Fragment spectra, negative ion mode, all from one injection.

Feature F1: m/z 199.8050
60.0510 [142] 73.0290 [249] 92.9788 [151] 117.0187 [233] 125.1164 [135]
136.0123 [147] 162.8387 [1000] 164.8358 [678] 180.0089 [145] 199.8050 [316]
Likely inorganic or metal-containing ion. The spectrum may be mixed. It comes off at 3.3 min. CE 35.

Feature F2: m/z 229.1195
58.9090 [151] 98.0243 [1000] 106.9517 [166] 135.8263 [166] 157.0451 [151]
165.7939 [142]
Ion formula probably C10H17N2O4-. It comes off at 4.4 min. CE 35.

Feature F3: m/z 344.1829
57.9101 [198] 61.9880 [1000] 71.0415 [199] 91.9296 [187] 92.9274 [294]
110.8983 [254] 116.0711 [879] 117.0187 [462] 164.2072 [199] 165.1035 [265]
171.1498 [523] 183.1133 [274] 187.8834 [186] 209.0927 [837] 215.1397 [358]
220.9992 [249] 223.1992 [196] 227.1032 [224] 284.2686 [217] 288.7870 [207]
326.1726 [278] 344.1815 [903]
Precursor loses C5H7NO3 to 215.1397. Assigned ions: 215.1397 C10H19N2O3-, 209.0927 C10H13N2O3-, 183.1133 C9H15N2O2-, 171.1498 C9H19N2O-, 117.0187 C4H5O4-, 116.0711 C5H10NO2-. Ion formula probably C15H26N3O6-. It comes off at 4.9 min. CE 35.

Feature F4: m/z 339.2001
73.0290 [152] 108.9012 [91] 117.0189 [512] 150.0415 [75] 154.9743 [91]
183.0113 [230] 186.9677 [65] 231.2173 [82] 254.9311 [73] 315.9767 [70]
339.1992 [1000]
Formula: undetermined. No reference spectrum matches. It comes off at 5.0 min. CE 35.

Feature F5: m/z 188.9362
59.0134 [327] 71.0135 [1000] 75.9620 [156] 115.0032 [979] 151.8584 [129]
Formula: undetermined. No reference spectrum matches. It comes off at 5.2 min. CE 35.

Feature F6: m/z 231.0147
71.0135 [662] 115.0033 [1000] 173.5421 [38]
Ion formula C8H7O8-; adduct and structure open. It comes off at 5.2 min. CE 35.

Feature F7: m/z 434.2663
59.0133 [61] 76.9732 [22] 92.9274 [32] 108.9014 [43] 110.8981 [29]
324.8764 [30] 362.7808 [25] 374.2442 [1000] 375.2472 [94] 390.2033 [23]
Precursor loses C2H4O2 to 374.2442. Candidate ion formulas, none certain: C23H36N3O5- (score 0.51, explains 43%). The first would be C23H37N3O5 as [M-H]-. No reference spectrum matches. It comes off at 5.2 min. CE 35.

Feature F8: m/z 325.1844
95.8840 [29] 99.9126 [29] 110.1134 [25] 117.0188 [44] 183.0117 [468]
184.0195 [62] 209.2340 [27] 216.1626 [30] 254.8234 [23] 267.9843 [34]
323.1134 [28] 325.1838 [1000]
Tentatively Dodecylbenzenesulfonic acid, CCCCCCCCCCCCc1ccc(S(=O)(=O)O)cc1 or a related isomer (C18H30O3S, [M-H]-). Likely class: Benzene and substituted derivatives. It comes off at 5.4 min. CE 35.
Structure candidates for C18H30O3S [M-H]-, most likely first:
  Dodecylbenzenesulfonic acid, CCCCCCCCCCCCc1ccc(S(=O)(=O)O)cc1 (56%)
  4-dodecan-3-ylbenzenesulfonic acid, CCCCCCCCCC(CC)c1ccc(S(=O)(=O)O)cc1 (9%)
  other (35%)

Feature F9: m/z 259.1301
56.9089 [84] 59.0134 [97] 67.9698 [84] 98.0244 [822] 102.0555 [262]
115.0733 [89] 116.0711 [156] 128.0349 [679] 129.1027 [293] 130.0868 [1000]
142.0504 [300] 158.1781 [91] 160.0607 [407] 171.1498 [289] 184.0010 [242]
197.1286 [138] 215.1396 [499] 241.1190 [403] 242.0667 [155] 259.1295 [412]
Precursor loses H2O to 241.1190, CO2 to 215.1396, C5H7NO3 to 130.0868. Tentatively Leu-Glu, CC(C)CC(N)C(=O)NC(CCC(=O)O)C(=O)O or a related isomer (C11H20N2O5, [M-H]-). It comes off at 6.0 min. CE 35.
Structure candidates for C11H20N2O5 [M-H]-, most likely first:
  Leu-Glu, CC(C)CC(N)C(=O)NC(CCC(=O)O)C(=O)O (10%)
  Isoleucylglutamate, CCC(C)C(N)C(=O)NC(CCC(=O)O)C(=O)O (7%)
  other (83%)

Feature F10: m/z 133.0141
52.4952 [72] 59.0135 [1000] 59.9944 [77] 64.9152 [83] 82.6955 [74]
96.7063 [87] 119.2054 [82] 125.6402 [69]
Precursor loses C2H2O3 to 59.0135. Ion formula probably C4H5O5-. The spectrum may be mixed. It comes off at 7.1 min. CE 35.

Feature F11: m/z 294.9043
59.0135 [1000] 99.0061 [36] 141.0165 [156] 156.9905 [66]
Probably not a sample metabolite as such: salt cluster ion, C4H6O8ClK2-. The spectrum may be mixed. It comes off at 7.2 min. CE 35.

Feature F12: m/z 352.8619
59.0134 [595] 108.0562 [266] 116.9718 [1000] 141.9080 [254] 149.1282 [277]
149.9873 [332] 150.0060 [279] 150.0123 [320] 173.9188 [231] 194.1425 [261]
Formula: undetermined. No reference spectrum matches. The spectrum may be mixed. It comes off at 8.3 min. CE 35.

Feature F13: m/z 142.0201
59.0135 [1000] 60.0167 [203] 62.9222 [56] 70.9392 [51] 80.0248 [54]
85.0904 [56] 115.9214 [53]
Formula: undetermined. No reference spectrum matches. It comes off at 10.3 min. CE 35.

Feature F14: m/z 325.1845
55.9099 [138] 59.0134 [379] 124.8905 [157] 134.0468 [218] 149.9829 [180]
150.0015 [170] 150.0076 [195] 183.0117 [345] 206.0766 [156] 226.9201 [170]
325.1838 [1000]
Ion formula probably C18H29O3S-. This spectrum alone may not be enough to confirm it. It comes off at 12.2 min. CE 35.

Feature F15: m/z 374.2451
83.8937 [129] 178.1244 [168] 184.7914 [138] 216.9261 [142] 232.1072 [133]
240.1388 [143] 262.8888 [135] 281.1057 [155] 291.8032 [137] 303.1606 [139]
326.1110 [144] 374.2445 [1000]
Ion formula probably C21H32N3O3-. Another ion of the same compound would help confirm this. It comes off at 16.0 min. CE 35.

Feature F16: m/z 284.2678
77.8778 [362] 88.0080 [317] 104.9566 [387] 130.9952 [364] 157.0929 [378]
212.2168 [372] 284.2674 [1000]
Ion formula C18H35O2-; adduct and structure open. What was isolated is the M+1 isotope of that ion. It comes off at 17.8 min. CE 35.

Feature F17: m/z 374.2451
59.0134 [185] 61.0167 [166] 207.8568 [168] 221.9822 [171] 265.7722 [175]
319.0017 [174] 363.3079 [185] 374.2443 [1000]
Ion formula probably C21H32N3O3-. Another ion of the same compound would help confirm this. It comes off at 18.4 min. CE 35.

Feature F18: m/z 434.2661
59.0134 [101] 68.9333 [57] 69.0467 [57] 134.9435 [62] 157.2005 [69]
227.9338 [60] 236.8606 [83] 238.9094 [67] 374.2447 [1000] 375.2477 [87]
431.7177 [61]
Precursor loses C2H4O2 to 374.2447. Candidate ion formulas, none certain: C23H36N3O5- (score 0.17, explains 36%). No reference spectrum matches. It comes off at 20.1 min. CE 35.

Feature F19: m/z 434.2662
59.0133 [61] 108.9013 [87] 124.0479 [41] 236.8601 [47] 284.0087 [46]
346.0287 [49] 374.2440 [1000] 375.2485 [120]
Precursor loses C2H4O2 to 374.2440. Peaks explained: 374.2440 C21H32N3O3-, 59.0133 C2H3O2-. C23H36N3O5-; most likely C21H33N3O3 as [M+CH3COO]-. No structure assigned. It comes off at 20.7 min. CE 35.
Structure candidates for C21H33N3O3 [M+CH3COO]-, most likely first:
  CC(C)(C)C(=O)Nc1cc(NC(=O)C(C)(C)C)cc(NC(=O)C(C)(C)C)c1 (30%)
  N-[3,5-bis(3-methylbutanoylamino)phenyl]-3-methylbutanamide, CC(C)CC(=O)Nc1cc(NC(=O)CC(C)C)cc(NC(=O)CC(C)C)c1 (4%)
  other (66%)

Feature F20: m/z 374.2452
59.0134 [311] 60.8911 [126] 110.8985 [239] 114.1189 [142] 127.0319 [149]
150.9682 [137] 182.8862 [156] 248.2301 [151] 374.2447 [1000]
Ion formula probably C21H32N3O3-. Another ion of the same compound would help confirm this. It comes off at 20.7 min. CE 35.

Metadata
Species: Vibrio cholerae
Mass spectrometer: Thermo Fusion Orbitrap
Sample metadata: method: hilic neg; strain: N16961 background; material: bacterial cells; factor: mutanat; sample source: Bacterial origin
Data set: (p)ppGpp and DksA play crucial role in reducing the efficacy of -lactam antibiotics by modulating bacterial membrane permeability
